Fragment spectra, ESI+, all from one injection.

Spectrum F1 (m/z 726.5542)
708.5397; 1.00 [C41H74NO8+ loss of H2O]
546.4879; 0.78 [C35H64NO3+]
528.4767; 0.73 [C35H62NO2+]
510.4650; 0.31
276.2680; 0.22 [C19H34N+]
252.2313; 0.22 [C16H30NO+]
366.3003; 0.17 [C22H40NO3+]
530.4919; 0.15 [C35H64NO2+]
348.2902; 0.14
259.2415; 0.12 [C19H31+]
709.5443; 0.09
482.4744; 0.06
529.4810; 0.05
308.2579; 0.04 [C19H34NO2+]
What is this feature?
Probably HexCer 35:3;O3, C41H75NO9, as [M+H]+. (p = 0.88). Retention 9.7 min.

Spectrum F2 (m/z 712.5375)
95.0841; 1.00 [C7H11+]
81.0689; 0.86 [C6H9+]
109.0999; 0.75 [C8H13+]
262.2527; 0.71 [C18H32N+]
571.4698; 0.70 [C37H63O4+]
71.0845; 0.43 [C5H11+]
123.1166; 0.41 [C9H15+]
161.1318; 0.36 [C12H17+]
93.0685; 0.34 [C7H9+]
252.2329; 0.31
87.0428; 0.29 [C4H7O2+]
58.0352; 0.28
280.2611; 0.28 [C18H34NO+]
85.1017; 0.25 [C6H13+]
What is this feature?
Probably HexCer 34:3;O3, C40H73NO9, as [M+H]+. A better scan would help confirm this. (p = 0.77). Retention 9.7 min.

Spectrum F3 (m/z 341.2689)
341.2680; 1.00 [precursor]
81.0690; 0.14 [C6H9+]
71.0845; 0.12 [C5H11+]
83.0833; 0.08
57.0687; 0.05 [C4H9+]
57.0318; 0.05
85.1013; 0.04 [C6H13+]
285.2778; 0.04 [C18H37O2+ loss of C2O2]
69.0686; 0.04 [C5H9+]
239.2348; 0.04 [C16H31O+]
151.1462; 0.03 [C11H19+]
123.1165; 0.03 [C9H15+]
43.0529; 0.02 [C3H7+]
87.0437; 0.02 [C4H7O2+]
Identity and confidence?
Composition C20H37O4+; not identified further. A better scan would help confirm this. (p = 0.93). Retention 9.1 min.

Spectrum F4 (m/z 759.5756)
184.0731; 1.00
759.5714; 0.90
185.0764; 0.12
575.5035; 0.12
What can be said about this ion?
Probably PC 34:2, C42H80NO8P, as [M+H]+. What was isolated is the M+1 isotope of that ion. (p = 0.80). Retention 10.3 min.

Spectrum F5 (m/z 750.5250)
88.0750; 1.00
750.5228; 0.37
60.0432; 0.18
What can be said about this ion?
Fragments with one fitting formula: 88.0750 C4H10NO+, 60.0432 C2H6NO+. Retention 11.1 min.

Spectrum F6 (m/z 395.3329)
69.0685; 1.00 [C5H9+]
83.0846; 0.25 [C6H11+]
57.0687; 0.18 [C4H9+]
377.3180; 0.12 [C28H41+ loss of H2O]
199.1474; 0.09 [C15H19+]
125.1316; 0.08 [C9H17+]
251.1781; 0.07 [C19H23+]
81.0688; 0.07 [C6H9+]
41.0379; 0.07 [C3H5+]
307.2410; 0.07 [C23H31+ loss of C5H12O]
293.2247; 0.05 [C22H29+]
229.1957; 0.04
211.1472; 0.04 [C16H19+]
225.1643; 0.04
Annotation?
C28H43O+; most likely C28H42O as [M+H]+. No structure assigned. Likely class: Steroids and steroid derivatives. (p = 0.75). Retention 9.4 min.
Candidates, with the chance of each: CC(C)C(C)C=CC(C)C1CC=C2C3=C(CCC21C)C1(C)CCC(O)CC1=CC3 as [M+H]+: 0.34; Cerevisterol, CC(C)C(C)C=CC(C)C1CCC2C3=CC(O)C4(O)CC(O)CCC4(C)C3CCC21C as [M+H-2H2O]+: 0.14; not listed: 0.52

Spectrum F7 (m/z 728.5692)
710.5544; 1.00 [C41H76NO8+ loss of H2O]
530.4904; 0.64 [C35H64NO2+]
548.5020; 0.63 [C35H66NO3+]
276.2678; 0.35 [C19H34N+]
259.2408; 0.16 [C19H31+]
587.4929; 0.12
711.5617; 0.09
272.2574; 0.09 [C16H34NO2+]
368.3130; 0.09 [C22H42NO3+]
60.0435; 0.08 [C2H6NO+]
531.5004; 0.08
286.2744; 0.07
532.5052; 0.07 [C35H66NO2+]
69.0681; 0.06
Best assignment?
C41H78NO9+; most likely C41H77NO9 as [M+H]+. No structure assigned. Likely class: Sphingolipids. (p = 0.91). Retention 9.9 min.

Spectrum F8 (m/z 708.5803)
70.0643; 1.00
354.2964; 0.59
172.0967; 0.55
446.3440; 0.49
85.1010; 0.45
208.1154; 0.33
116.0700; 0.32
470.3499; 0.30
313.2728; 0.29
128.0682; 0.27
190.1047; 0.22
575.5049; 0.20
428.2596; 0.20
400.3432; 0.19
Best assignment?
Fragments with one fitting formula: 116.0700 C5H10NO2+, 85.1010 C6H13+, 70.0643 C4H8N+. Retention 11.3 min.

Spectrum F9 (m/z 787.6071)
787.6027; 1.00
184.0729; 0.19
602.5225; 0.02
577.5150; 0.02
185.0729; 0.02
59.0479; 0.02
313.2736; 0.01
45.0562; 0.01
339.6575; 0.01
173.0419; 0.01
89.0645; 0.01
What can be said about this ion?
Best ion formula, uncertain: C44H85NO8P+. What was isolated is the M+1 isotope of that ion. (p = 0.74). Retention 10.8 min.

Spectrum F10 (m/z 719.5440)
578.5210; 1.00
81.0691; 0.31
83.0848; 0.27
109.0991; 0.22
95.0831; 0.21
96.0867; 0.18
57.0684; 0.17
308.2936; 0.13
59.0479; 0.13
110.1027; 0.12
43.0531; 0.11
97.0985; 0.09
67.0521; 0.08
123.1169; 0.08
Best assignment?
Probably PE 34:1, C39H76NO8P, as [M+H]+. What was isolated is the M+1 isotope of that ion. (p = 0.77). Retention 10.5 min.

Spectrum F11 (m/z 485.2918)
133.0997; 1.00 [C10H13+]
485.2890; 0.19 [precursor]
171.1008; 0.16 [C9H15O3+]
189.1108; 0.15 [C9H17O4+]
149.0955; 0.10 [C10H13O+]
337.1984; 0.06 [C19H29O5+]
91.0524; 0.06
153.0892; 0.05 [C9H13O2+]
169.0852; 0.04
109.0638; 0.04
What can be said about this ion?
[M+H]+ of C29H40O6, probably CCCc1ccc(C2OC(C(O)CO)C3OC(c4ccc(CCC)cc4)OC(CCC)C3O2)cc1. Likely class: Benzene and substituted derivatives. (p = 0.72). Retention 8.7 min.
Candidates for C29H40O6 [M+H]+, with the chance of each: CCCc1ccc(C2OC(C(O)CO)C3OC(c4ccc(CCC)cc4)OC(CCC)C3O2)cc1: 0.72; not listed: 0.28

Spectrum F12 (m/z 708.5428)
276.2690; 1.00
252.2311; 0.63 [C16H30NO+]
67.0535; 0.51 [C5H7+]
69.0684; 0.40 [C5H9+]
57.0685; 0.34 [C4H9+]
85.0275; 0.33 [C4H5O2+]
58.0272; 0.28
105.0687; 0.24 [C8H9+]
70.0643; 0.23 [C4H8N+]
71.0848; 0.23 [C5H11+]
109.0997; 0.22 [C8H13+]
482.4734; 0.21
327.2687; 0.20
247.2058; 0.19
Identity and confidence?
Best ion formula, uncertain: C41H74NO8+. A better scan would help confirm this. (p = 0.71). Retention 9.8 min.

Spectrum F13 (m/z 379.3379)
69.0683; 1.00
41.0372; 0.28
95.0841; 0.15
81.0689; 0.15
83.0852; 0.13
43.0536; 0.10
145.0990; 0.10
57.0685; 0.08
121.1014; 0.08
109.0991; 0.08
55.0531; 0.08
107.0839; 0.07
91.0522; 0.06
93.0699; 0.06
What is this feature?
Composition C28H43+; not identified further. A better scan would help confirm this. Some main peaks are unassigned, so the spectrum may be mixed. Retention 8.8 min.

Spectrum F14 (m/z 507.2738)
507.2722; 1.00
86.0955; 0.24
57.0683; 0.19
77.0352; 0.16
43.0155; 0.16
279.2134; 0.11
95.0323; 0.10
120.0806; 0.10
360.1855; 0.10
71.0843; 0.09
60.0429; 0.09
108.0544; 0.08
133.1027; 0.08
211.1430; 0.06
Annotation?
Fragments with one fitting formula: 120.0806 C8H10N+, 108.0544 C5H6N3+, 86.0955 C5H12N+, 71.0843 C5H11+. Retention 8.7 min.

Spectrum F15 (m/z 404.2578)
159.0644; 1.00 [C8H10NNaO+•]
332.1642; 0.39
318.1473; 0.35
240.1009; 0.34 [C15H14NO2+]
214.0824; 0.24 [C11H13NNaO2+]
97.0993; 0.24
45.0308; 0.22
228.0985; 0.17 [C12H15NNaO2+]
55.0518; 0.16
226.0837; 0.15
212.0627; 0.12
109.0989; 0.11
41.0371; 0.10
264.1023; 0.09
Annotation?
C25H35NNaO2+; most likely C25H35NO2 as [M+Na]+. No structure assigned. This ion alone may not settle the call. (p = 0.72). Retention 8.9 min.

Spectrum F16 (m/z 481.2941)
355.2256; 1.00 [C23H31O3+]
481.2938; 0.38 [precursor]
209.0789; 0.15 [C11H13O4+]
44.0482; 0.11
71.0849; 0.09 [C5H11+]
433.1962; 0.05
401.7901; 0.05
357.1696; 0.05
356.2262; 0.04
57.0690; 0.04 [C4H9+]
73.0468; 0.04
291.1607; 0.04
83.0484; 0.03
Identity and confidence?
C28H42NaO5+; most likely C28H42O5 as [M+Na]+. No structure assigned. A better scan would help confirm this. (p = 0.71). Retention 8.9 min.
Candidates for C28H42O5 [M+Na]+, with the chance of each: Chaxine B, CC(C)C(C)C=CC(C)C1CCC2C(=CC(=O)OC3(C)CCC(O)CC3=O)C(=O)CCC21C: 0.14; not listed: 0.86

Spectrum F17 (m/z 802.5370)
802.5355; 1.00 [precursor]
743.4626; 0.19
619.4709; 0.14 [C41H63O4+]
86.0960; 0.06 [C5H12N+]
146.9812; 0.03 [C2H5NaO4P+]
280.2137; 0.03
263.1832; 0.02 [C13H27O5+]
718.1518; 0.02
95.0834; 0.01
115.0736; 0.01 [C6H11O2+]
407.3017; 0.01
133.0849; 0.01
739.9982; 0.01
738.6818; 0.01
Annotation?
Best ion formula, uncertain: C44H78NNaO8P+. Likely class: Glycerophospholipids. (p = 0.90). Retention 9.9 min.

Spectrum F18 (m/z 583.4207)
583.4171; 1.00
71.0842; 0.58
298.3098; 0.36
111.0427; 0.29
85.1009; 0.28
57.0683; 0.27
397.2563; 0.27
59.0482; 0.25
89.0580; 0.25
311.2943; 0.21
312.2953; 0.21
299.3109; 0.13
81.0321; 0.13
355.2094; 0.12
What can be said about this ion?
Fragments with one fitting formula: 85.1009 C6H13+, 71.0842 C5H11+, 59.0482 C3H7O+. Retention 9.5 min.

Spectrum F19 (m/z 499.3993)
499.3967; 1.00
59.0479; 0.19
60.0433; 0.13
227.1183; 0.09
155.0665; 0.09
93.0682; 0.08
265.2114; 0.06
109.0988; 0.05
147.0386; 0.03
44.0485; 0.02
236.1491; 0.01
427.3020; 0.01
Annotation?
Fragments with one fitting formula: 60.0433 C2H6NO+, 59.0479 C3H7O+, 44.0485 C2H6N+. Retention 9.4 min.

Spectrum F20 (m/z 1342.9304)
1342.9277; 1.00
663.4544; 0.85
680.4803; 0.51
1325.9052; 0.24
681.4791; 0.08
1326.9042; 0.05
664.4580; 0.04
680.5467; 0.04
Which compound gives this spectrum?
Composition C84H130NO8P2+; not identified further. This ion alone may not settle the call. Some main peaks are unassigned, so the spectrum may be mixed. Retention 11.0 min.

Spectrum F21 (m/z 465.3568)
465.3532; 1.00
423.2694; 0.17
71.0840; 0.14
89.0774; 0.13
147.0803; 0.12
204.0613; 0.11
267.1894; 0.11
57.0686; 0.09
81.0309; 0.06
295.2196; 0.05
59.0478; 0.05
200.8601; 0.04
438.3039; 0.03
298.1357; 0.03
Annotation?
Fragments with one fitting formula: 71.0840 C5H11+, 59.0478 C3H7O+, 57.0686 C4H9+. Retention 9.7 min.

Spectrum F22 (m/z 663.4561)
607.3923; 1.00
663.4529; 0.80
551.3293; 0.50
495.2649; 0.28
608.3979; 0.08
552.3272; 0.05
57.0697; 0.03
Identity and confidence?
Composition C42H64O4P+; not identified further. A better scan would help confirm this. Retention 11.0 min.

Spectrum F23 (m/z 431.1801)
415.1469; 1.00 [C25H23N2O2S+ loss of CH4]
431.1784; 0.99 [precursor]
416.1537; 0.31 [C25H24N2O2S+•]
401.1326; 0.07
388.1229; 0.06
385.1025; 0.05
358.0737; 0.03
Best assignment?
Tentatively CC(C)(C)c1ccc2oc(-c3ccc(-c4nc5cc(C(C)(C)C)ccc5o4)s3)nc2c1 (C26H26N2O2S, [M+H]+). Likely class: Benzoxazoles. (p = 0.58). Retention 10.0 min.
Candidates for C26H26N2O2S [M+H]+, with the chance of each: CC(C)(C)c1ccc2oc(-c3ccc(-c4nc5cc(C(C)(C)C)ccc5o4)s3)nc2c1: 0.58; CC1(C)CCN2CCC(C)(C)c3c2c1cc1cc(-c2nc4ccccc4s2)c(=O)oc31: 0.05; not listed: 0.37

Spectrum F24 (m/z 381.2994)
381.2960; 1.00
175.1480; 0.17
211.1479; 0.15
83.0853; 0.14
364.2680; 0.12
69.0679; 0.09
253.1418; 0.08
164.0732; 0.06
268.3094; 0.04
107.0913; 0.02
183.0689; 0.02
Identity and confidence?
Best ion formula, uncertain: C21H42NaO4+. A better scan would help confirm this. Retention 9.1 min.

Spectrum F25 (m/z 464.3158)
57.0697; 1.00 [C4H9+]
109.1001; 0.47 [C8H13+]
57.1274; 0.12
198.0147; 0.07 [C9H5NNaO3+]
57.1096; 0.03
Annotation?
Best ion formula, uncertain: C28H43NNaO3+. This ion alone may not settle the call. (p = 0.82). Retention 9.5 min.

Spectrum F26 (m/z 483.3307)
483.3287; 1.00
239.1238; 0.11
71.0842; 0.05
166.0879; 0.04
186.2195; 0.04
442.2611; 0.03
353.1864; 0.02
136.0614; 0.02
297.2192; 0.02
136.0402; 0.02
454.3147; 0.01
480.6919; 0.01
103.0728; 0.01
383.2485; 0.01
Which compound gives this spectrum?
Fragments with one fitting formula: 71.0842 C5H11+. Retention 8.5 min.

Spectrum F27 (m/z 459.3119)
69.0685; 1.00 [C5H9+]
93.0686; 0.71 [C7H9+]
95.0842; 0.58 [C7H11+]
83.0845; 0.53 [C6H11+]
121.1009; 0.50 [C9H13+]
81.0690; 0.46 [C6H9+]
57.0684; 0.45 [C4H9+]
149.1328; 0.44
97.0276; 0.39 [C5H5O2+]
119.0837; 0.32 [C9H11+]
71.0844; 0.27 [C5H11+]
147.0808; 0.26
107.0835; 0.25
131.0847; 0.24 [C10H11+]
Which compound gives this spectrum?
C28H43O5+; most likely C28H42O5 as [M+H]+. No structure assigned. Likely class: Prenol lipids. A better scan would help confirm this. (p = 0.87). Retention 8.9 min.
Candidates for C28H42O5 [M+H]+, with the chance of each: Chaxine B, CC(C)C(C)C=CC(C)C1CCC2C(=CC(=O)OC3(C)CCC(O)CC3=O)C(=O)CCC21C: 0.38; CC(C)C(C)C=CC(C)C1CCC2C(=CC(=O)OC3CCC(C)(O)C(=O)C3)C(=O)CCC21C: 0.18; not listed: 0.44

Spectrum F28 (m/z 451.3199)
57.0691; 1.00 [C4H9+]
43.0533; 0.51 [C3H7+]
86.1033; 0.41
71.0842; 0.35 [C5H11+]
124.0706; 0.26
86.1146; 0.24
95.0828; 0.21
161.1061; 0.06 [C10H13N2+]
71.0954; 0.04
What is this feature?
Best ion formula, uncertain: C25H43N2O5+. (p = 0.69). Retention 9.0 min.

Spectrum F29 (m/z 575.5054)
575.5023; 1.00 [precursor]
85.0985; 0.14
149.1321; 0.13 [C11H17+]
41.0369; 0.09
263.2363; 0.08 [C18H31O+]
57.0686; 0.07 [C4H9+]
123.1151; 0.07 [C9H15+]
239.2397; 0.07
95.0829; 0.07
103.0376; 0.06 [C4H7O3+]
319.2596; 0.06 [C21H35O2+]
379.2139; 0.06
245.2274; 0.05
175.1477; 0.05 [C13H19+]
Which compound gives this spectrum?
Best ion formula, uncertain: C37H67O4+. Likely class: Glycerolipids. (p = 0.82). Retention 10.0 min.

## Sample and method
Organism: Aspergillus parvulus
Instrument: 6545 Q-TOF LC/MS
Setting: agar plate screening
Medium: malt extract autolysate agar (Oxoid)
Strain: IBT 22039
Dataset: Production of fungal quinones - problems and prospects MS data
